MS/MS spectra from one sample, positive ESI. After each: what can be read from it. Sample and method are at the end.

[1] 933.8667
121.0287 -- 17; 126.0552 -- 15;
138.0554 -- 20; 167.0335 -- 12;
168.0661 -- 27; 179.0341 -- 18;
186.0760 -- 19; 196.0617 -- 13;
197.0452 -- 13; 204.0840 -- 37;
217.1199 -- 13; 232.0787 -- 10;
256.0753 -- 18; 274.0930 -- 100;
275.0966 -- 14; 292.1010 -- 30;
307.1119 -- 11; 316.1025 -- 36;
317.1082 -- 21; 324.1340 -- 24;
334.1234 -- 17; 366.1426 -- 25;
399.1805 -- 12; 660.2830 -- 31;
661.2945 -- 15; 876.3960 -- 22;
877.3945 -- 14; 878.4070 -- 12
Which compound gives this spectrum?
By mass alone: 168.0661 C8H10NO3+, 138.0554 C7H8NO2+. No formula scored well. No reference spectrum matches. Retention 1.6 min.

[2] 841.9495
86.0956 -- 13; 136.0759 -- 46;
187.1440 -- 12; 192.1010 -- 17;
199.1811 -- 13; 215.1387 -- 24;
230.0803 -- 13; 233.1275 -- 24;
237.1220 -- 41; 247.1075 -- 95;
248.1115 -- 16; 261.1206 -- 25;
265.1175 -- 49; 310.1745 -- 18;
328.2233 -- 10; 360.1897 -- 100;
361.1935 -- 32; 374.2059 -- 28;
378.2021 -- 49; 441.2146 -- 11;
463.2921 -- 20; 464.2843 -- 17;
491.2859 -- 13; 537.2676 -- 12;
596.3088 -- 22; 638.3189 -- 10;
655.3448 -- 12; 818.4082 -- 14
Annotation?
By mass alone: 86.0956 C5H12N+. No formula scored well. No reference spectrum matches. Retention 2.3 min.

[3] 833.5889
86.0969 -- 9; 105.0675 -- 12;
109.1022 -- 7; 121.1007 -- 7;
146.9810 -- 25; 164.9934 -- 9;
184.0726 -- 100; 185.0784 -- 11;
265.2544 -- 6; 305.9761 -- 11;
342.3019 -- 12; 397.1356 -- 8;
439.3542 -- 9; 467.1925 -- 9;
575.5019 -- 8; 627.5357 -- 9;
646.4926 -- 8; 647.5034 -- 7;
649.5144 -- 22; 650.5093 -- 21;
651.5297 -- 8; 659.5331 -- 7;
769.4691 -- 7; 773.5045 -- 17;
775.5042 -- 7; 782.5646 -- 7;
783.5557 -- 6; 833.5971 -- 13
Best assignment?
By mass alone: 121.1007 C9H13+, 109.1022 C8H13+, 86.0969 C5H12N+. No formula scored well. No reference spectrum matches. Retention 5.3 min.

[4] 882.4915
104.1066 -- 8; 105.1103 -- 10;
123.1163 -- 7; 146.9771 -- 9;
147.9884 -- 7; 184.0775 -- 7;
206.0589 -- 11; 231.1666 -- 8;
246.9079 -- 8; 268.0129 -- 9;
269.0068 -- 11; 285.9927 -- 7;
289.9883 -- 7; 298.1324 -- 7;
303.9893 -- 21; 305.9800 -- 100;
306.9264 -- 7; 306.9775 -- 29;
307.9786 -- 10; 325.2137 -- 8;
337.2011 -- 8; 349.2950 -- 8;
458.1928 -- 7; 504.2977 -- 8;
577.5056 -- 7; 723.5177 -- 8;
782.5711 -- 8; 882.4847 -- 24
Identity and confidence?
By mass alone: 123.1163 C9H15+, 104.1066 C5H14NO+. No formula scored well. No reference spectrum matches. Retention 5.6 min.

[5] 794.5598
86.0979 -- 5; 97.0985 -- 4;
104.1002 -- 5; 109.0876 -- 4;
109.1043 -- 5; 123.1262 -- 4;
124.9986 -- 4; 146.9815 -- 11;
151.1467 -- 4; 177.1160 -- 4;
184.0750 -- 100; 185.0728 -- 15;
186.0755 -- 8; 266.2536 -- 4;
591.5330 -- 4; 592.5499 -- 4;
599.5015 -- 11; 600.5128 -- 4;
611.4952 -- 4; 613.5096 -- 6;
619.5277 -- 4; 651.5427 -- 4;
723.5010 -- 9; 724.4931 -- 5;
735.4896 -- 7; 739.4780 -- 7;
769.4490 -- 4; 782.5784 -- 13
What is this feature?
Best ion formula, uncertain: C45H79NO8P+. The selected precursor is its M+2 isotope peak. Confidence 0.51. Retention 6.4 min.

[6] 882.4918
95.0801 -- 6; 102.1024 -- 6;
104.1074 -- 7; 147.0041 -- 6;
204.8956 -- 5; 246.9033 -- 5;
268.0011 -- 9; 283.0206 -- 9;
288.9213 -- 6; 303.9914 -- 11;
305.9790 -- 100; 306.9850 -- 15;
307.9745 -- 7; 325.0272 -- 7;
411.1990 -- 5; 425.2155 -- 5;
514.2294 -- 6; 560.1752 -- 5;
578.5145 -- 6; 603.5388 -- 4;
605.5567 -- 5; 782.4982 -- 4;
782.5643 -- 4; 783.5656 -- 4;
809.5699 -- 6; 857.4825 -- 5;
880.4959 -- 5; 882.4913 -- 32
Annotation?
By mass alone: 104.1074 C5H14NO+, 102.1024 C4H12N3+. No formula scored well. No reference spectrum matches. Retention 6.9 min.

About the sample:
Sample origin: Mus musculus
Instrument: impact
This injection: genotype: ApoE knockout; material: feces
Dataset: ApoE-Knockout Mice Hypoxia Antibiotics
Tags: Fecal, Mouse, Hypoxia
